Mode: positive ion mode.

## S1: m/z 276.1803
strong (>30%): 81.0703 [C6H9+] 83.0861 [C6H11+] 95.0860 [C7H11+] 97.0653 [C6H9O+] 107.0862 [C8H11+] 111.0809 [C7H11O+] 125.0965 [C8H13O+] 129.0910 [C7H13O2+] 135.0811 139.0756 [C8H11O2+] 149.0966 [C10H13O+] 155.1064 [C9H15O2+] 163.0755 [C10H11O2+] 167.1066 [C10H15O2+] 181.0860 [C10H13O3+ loss of C3H13NO2] 185.1181 [C10H17O3+ loss of C3H9NO2] 195.1016 [C11H15O3+ loss of C2H11NO2] 205.1228 [C13H17O2+ loss of H9NO3] 207.1263 [C12H17NO2+•] 209.0809 213.1122 [C11H17O4+ loss of C2H9NO] 223.0965 223.1328 [C13H19O3+ loss of 2 H2O + NH3] 241.1072 241.1437 [C13H21O4+ loss of H2O + NH3] 258.1130 259.1196
medium (5-30%): 109.0651 [C7H9O+] 109.1017 [C8H13+] 113.0602 [C6H9O2+] 113.0966 [C7H13O+] 195.1385 [C12H19O2+ loss of CH7NO3] 199.0959 [C10H15O4+ loss of C3H11NO] 205.0853 230.1185 258.0835
Which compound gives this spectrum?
Best ion formula, uncertain: C13H26NO5+. Retention 4.9 min.

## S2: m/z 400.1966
strong (>30%): 101.0601 [C5H9O2+] 120.0811 136.0620 145.1011 157.1010 [C12H13+] 163.1117 [C11H15O+] 203.1068 [C13H15O2+] 207.1145 265.1591 269.1537 [C18H21O2+] 283.1692 293.1539 301.1434 [C18H21O4+ loss of CH9NO4] 301.1803 311.1633 319.1170 [C17H19O6+ loss of C2H11NO2] 319.1541 [C18H23O5+ loss of CH7NO3] 329.1748 337.1275 [C17H21O7+ loss of C2H9NO] 337.1654 [C18H25O6+ loss of CH5NO2] 347.1483 [C19H23O6+ loss of 2 H2O + NH3] 347.1863 365.1212 365.1597 [C19H25O7+ loss of H2O + NH3]
medium (5-30%): 109.0651 [C7H9O+] 119.0858 [C9H11+] 139.0753 [C8H11O2+] 161.0961 [C11H13O+] 173.1325 [C13H17+] 241.1223 [C16H17O2+] 273.1123 [C16H17O4+] 283.1328 [C18H19O3+] 287.1642 [C18H23O3+] 329.1375 347.1119 383.1276
What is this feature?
Best ion formula, uncertain: C19H30NO8+. Retention 5.0 min.

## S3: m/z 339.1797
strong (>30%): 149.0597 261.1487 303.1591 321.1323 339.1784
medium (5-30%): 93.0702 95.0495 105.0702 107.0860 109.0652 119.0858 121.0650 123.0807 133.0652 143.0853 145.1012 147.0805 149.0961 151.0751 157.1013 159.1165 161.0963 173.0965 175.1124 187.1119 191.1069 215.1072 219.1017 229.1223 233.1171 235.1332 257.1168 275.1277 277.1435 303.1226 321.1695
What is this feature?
Precursor loses H2O to 321.1695, 2 H2O to 303.1591, C6H12O6 to 159.1165. By mass alone: 159.1165 C12H15+, 157.1013 C12H13+, 149.0961 C10H13O+, 143.0853 C11H11+, 123.0807 C8H11O+, 121.0650 C8H9O+, 119.0858 C9H11+, 109.0652 C7H9O+, 107.0860 C8H11+, 105.0702 C8H9+, 95.0495 C6H7O+, 93.0702 C7H9+. Retention 4.9 min.

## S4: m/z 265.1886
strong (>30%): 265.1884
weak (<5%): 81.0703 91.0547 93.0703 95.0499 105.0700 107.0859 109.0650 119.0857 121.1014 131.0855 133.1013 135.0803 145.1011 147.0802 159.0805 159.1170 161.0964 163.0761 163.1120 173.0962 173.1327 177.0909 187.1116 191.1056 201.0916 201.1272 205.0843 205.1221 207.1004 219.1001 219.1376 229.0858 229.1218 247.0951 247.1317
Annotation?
Ion formula C13H26N2NaO2+; adduct and structure open. This ion alone may not settle the call. Retention 4.9 min.

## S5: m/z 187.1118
strong (>30%): 81.0705 [C6H9+] 85.0654 [C5H9O+] 87.0447 91.0547 [C7H7+ loss of C6H8O] 105.0703 [C8H9+ loss of C5H6O] 107.0858 [C8H11+ loss of C5H4O] 109.0653 [C7H9O+ loss of C6H6] 109.1015 133.1013 145.1013 151.1117 159.0806 [C11H11O+ loss of C2H4] 159.1168 [C12H15+ loss of CO] 187.1117 [precursor]
medium (5-30%): 79.0549 [C6H7+] 93.0706 [C7H9+ loss of C6H6O] 95.0498 [C6H7O+ loss of C7H8] 95.0859 [C7H11+ loss of C6H4O] 99.0810 [C6H11O+ loss of C7H4] 113.0603 117.0701 [C9H9+ loss of C4H6O] 118.0655 123.0808 [C8H11O+ loss of C5H4] 123.1169 125.0964 127.0758 128.0626 [C10H8+•] 129.0704 [C10H9+ loss of C3H6O] 131.0856 141.0703 [C11H9+ loss of C2H6O] 141.0912 144.0937 [C11H12+•] 145.0654 [C10H9O+ loss of C3H6] 146.0598 154.0780 [C12H10+•] 169.1228
What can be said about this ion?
Best ion formula, uncertain: C13H15O+. Retention 5.0 min.

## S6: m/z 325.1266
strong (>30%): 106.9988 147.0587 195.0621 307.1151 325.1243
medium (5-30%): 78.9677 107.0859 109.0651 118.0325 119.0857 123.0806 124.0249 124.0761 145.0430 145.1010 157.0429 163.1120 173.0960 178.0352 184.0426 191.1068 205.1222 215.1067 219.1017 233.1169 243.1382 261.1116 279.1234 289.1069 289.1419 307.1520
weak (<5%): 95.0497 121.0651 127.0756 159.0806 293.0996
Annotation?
By mass alone: 163.1120 C11H15O+, 124.0761 C7H10NO+, 123.0806 C8H11O+, 119.0857 C9H11+, 109.0651 C7H9O+, 107.0859 C8H11+. Retention 4.7 min.

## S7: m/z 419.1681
strong (>30%): 419.1688 [precursor]
medium (5-30%): 95.0498 [C6H7O+] 107.0862 [C8H11+] 109.0653 [C7H9O+] 357.1695 383.1528 401.1601
weak (<5%): 79.0549 [C6H7+] 81.0340 [C5H5O+] 81.0706 [C6H9+] 85.0292 [C4H5O2+] 91.0550 [C7H7+] 93.0705 [C7H9+] 95.0861 [C7H11+] 105.0704 [C8H9+] 107.0496 [C7H7O+] 113.0603 [C6H9O2+] 119.0858 [C9H11+] 121.0648 [C8H9O+] 121.1016 123.0807 [C8H11O+] 125.0599 [C7H9O2+] 135.0809 145.1014 147.0806 [C10H11O+] 151.0757 [C9H11O2+] 161.0966 [C11H13O+] 163.0757 [C10H11O2+] 163.1126 [C11H15O+] 227.1076 [C15H15O2+] 313.1809 339.1575 [C19H24NaO4+ loss of CH4O4] 355.1548 373.1653 375.1818 401.1150
Annotation?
Best ion formula, uncertain: C20H28NaO8+. This scan alone may not settle the call. Retention 5.2 min.

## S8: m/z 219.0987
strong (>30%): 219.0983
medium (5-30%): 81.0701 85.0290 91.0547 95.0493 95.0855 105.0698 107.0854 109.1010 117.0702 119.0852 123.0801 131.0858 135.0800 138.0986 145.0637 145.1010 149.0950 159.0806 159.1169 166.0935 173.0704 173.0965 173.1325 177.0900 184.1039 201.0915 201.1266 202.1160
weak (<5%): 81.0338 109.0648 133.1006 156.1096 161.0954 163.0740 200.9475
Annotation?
By mass alone: 119.0852 C9H11+, 109.1010 C8H13+, 109.0648 C7H9O+, 107.0854 C8H11+, 105.0698 C8H9+, 95.0855 C7H11+, 95.0493 C6H7O+, 91.0547 C7H7+, 85.0290 C4H5O2+, 81.0701 C6H9+, 81.0338 C5H5O+. Commonly read as 91.0547 (benzyl or tropylium), though other structures fit. Retention 4.8 min.

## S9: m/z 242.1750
strong (>30%): 123.0806 [C8H11O+] 179.1068 [C11H15O2+ loss of C2H9NO] 179.1431 [C12H19O+ loss of CH5NO2] 189.1276 [C13H17O+ loss of 2 H2O + NH3] 207.1007 224.1112 225.1116
medium (5-30%): 81.0706 [C6H9+] 83.0498 [C5H7O+] 97.0653 [C6H9O+] 99.0446 [C5H7O2+] 107.0860 [C8H11+] 108.0893 109.0653 [C7H9O+] 111.0447 [C6H7O2+] 119.0860 [C9H11+] 121.1014 126.1001 133.1014 135.1170 [C10H15+] 137.0965 [C9H13O+] 137.1331 [C10H17+] 147.1170 [C11H15+ loss of C2H9NO3] 159.1167 [C12H15+ loss of CH9NO3] 161.0963 [C11H13O+ loss of C2H11NO2] 164.0903 167.0704 168.0737 182.0893 189.0915 197.1154 206.1260 207.1371 209.0877 224.1352 242.1756 [precursor]
Annotation?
Ion C13H24NO3+, likely [M+NH4]+ of C13H20O3; structure open. Retention 4.8 min.

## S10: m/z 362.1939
strong (>30%): 89.0603 [C4H9O2+] 107.0262 [C4H8ClO+] 133.0860 151.0520 [C6H12ClO2+] 195.0784 [C8H16ClO3+] 345.1677 [C14H30ClO7+ loss of NH3]
medium (5-30%): 177.1125 [C8H17O4+] 239.1045 309.1328 327.1446 344.1536 362.1971 [precursor]
weak (<5%): 87.0445 91.0547 95.0496 [C6H7O+] 95.0862 [C7H11+] 97.0652 [C6H9O+] 105.0705 107.0858 109.0653 [C7H9O+] 111.0442 111.0808 113.0603 121.1014 123.0807 125.0601 139.0754 155.0709 157.1010 161.0959 207.1003 217.1229 235.1329 263.1278 291.1243 301.1426
Which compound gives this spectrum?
Tentatively OCCOCCOCCOCCOCCOCCOCCCl (C14H29ClO7, [M+NH4]+). Likely class: Organooxygen compounds. Retention 4.8 min.
Chance of each structure for C14H29ClO7 [M+NH4]+: 0.61 OCCOCCOCCOCCOCCOCCOCCCl | 0.39 something else

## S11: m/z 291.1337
strong (>30%): 228.1020 [C14H14NO2+ loss of CH5NO2] 291.1347 [precursor]
medium (5-30%): 124.0758 [C7H10NO+] 138.0914 [C8H12NO+] 140.0706 [C7H10NO2+] 154.0498 [C7H8NO3+] 200.1072 [C13H14NO+ loss of C2H5NO3] 242.1045 [C14H14N2O2+•] 243.0435 243.1127 [C14H15N2O2+ loss of CH4O2] 244.1192 245.1302 246.1124 [C14H16NO3+ loss of CH3NO] 255.1151 273.1222 273.1824 274.1074 [C15H16NO4+ loss of NH3]
weak (<5%): 95.0496 [C6H7O+] 95.0859 [C7H11+] 105.0704 [C8H9+] 107.0862 [C8H11+] 111.0809 [C7H11O+] 119.0858 [C9H11+] 131.0855 145.1016 152.0706 [C8H10NO2+] 157.1014 [C12H13+] 173.0963 [C12H13O+] 185.1327 [C14H17+] 216.1033 218.1171 [C13H16NO2+ loss of C2H3NO2] 231.1120 231.1388 256.0972 [C15H14NO3+ loss of H2O + NH3] 261.1233 [C14H17N2O3+ loss of CH2O] 273.1508
What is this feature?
Ion C15H19N2O4+, likely [M+H]+ of C15H18N2O4; structure open. Retention 5.1 min.

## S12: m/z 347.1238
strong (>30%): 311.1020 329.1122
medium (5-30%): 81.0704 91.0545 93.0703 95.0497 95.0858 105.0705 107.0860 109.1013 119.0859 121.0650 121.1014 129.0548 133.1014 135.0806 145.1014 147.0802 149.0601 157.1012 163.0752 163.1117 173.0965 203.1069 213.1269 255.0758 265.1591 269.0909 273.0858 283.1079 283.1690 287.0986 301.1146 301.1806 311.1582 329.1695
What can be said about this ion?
Ion formula C17H19N2O6+; adduct and structure open. Retention 4.8 min.

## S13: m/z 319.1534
strong (>30%): 301.1176 319.1538 [precursor]
medium (5-30%): 79.0551 [C6H7+] 81.0705 [C6H9+] 83.0497 [C5H7O+] 91.0548 [C7H7+] 93.0705 [C7H9+] 95.0497 [C6H7O+] 97.0653 [C6H9O+] 105.0703 [C8H9+] 107.0860 [C8H11+] 109.0651 [C7H9O+] 109.1015 [C8H13+] 119.0861 [C9H11+] 123.0809 [C8H11O+] 131.0858 135.0806 143.0858 [C11H11+] 145.1015 149.0965 [C10H13O+] 157.1017 [C12H13+] 159.0804 [C11H11O+] 163.0762 [C10H11O2+] 171.1169 [C13H15+] 187.1122 [C13H15O+] 199.1121 [C14H15O+] 227.1433 [C16H19O+ loss of C2H4O4] 241.1229 [C16H17O2+ loss of C2H6O3] 245.1546 [C16H21O2+ loss of C2H2O3] 255.1393 [C17H19O2+ loss of CH2O2 + H2O] 259.1317 273.1226 273.1502 275.1266 283.1339 [C18H19O3+ loss of 2 H2O] 301.1462
Identity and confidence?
Ion C18H23O5+, likely [M+H]+ of C18H22O5; structure open. Retention 5.1 min.
Chance of each structure for C18H22O5 [M+H]+: 0.17 Laurycolactone A, CC1=CC(=O)C2(C)C1CC(=O)C1(C)C3C(=O)OC(C3C)C(O)C21 | 0.83 something else

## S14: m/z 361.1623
strong (>30%): 361.1626 [precursor]
medium (5-30%): 259.0940 [C13H16NaO4+] 303.1200 [C15H20NaO5+ loss of C3H6O] 317.1360 [C16H22NaO5+ loss of C2H4O]
weak (<5%): 79.0548 [C6H7+] 81.0704 [C6H9+] 93.0702 [C7H9+] 95.0491 [C6H7O+] 95.0861 [C7H11+] 97.0652 [C6H9O+] 105.0701 [C8H9+] 107.0496 [C7H7O+] 107.0859 [C8H11+] 109.0650 [C7H9O+] 109.1017 [C8H13+] 121.0648 [C8H9O+] 131.0853 133.1011 135.0805 143.0854 [C11H11+] 145.1010 147.0809 [C10H11O+] 163.0751 [C10H11O2+] 199.1111 [C14H15O+] 225.1280 [C16H17O+] 227.1057 251.1433 297.1486 303.0852 [C14H16NaO6+ loss of C4H10] 315.1599 317.1725 [C17H26NaO4+ loss of CO2] 325.1436 326.1317 326.1678 343.1169 343.1549
Best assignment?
Ion C18H26NaO6+, likely [M+Na]+ of C18H26O6; structure open. This ion alone may not settle the call. Retention 4.9 min.

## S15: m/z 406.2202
strong (>30%): 89.0603 [C4H9O2+] 107.0262 [C4H8ClO+] 133.0861 151.0522 [C6H12ClO2+] 195.0783 [C8H16ClO3+] 389.1950 [C16H34ClO8+ loss of NH3]
medium (5-30%): 177.1121 [C8H17O4+]
weak (<5%): 81.0708 86.0971 87.0448 [C4H7O2+] 91.0547 93.0704 95.0496 95.0859 97.0652 105.0706 109.0652 [C7H9O+] 111.0803 119.0855 121.0647 121.1010 123.0808 131.0707 135.0803 139.0757 147.0806 167.0700 169.0865 [C9H13O3+] 239.1055 301.1411 344.1940 345.1690 353.1614 370.1325 388.1365 388.1774
Best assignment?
Tentatively OCCOCCOCCOCCOCCOCCOCCOCCCl (C16H33ClO8, [M+NH4]+). Retention 4.9 min.
Chance of each structure for C16H33ClO8 [M+NH4]+: 0.67 OCCOCCOCCOCCOCCOCCOCCOCCCl | 0.33 something else

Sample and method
Source given for the study: environmental samples
Mass spectrometer: Q Exactive
This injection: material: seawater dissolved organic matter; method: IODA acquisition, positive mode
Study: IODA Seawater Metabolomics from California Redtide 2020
